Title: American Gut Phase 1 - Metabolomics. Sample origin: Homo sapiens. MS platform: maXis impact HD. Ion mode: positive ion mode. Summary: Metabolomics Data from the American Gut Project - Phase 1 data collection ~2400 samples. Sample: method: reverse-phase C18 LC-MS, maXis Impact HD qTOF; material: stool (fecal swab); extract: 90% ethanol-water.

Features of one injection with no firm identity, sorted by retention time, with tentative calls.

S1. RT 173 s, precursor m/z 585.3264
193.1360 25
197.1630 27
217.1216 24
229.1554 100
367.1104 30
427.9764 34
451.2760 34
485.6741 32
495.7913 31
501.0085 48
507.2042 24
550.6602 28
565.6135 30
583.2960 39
No annotation.

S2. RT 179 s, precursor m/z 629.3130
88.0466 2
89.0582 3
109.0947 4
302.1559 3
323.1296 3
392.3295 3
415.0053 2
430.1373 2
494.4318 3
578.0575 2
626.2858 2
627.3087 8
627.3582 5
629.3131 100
No confident match or formula.

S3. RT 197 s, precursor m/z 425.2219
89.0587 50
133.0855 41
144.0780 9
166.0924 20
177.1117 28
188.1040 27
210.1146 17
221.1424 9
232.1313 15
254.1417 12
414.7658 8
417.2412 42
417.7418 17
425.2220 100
By mass alone: 133.0855 C6H13O3+. Often a marker: 133.0855 (polyethylene glycol unit); isomers are possible.
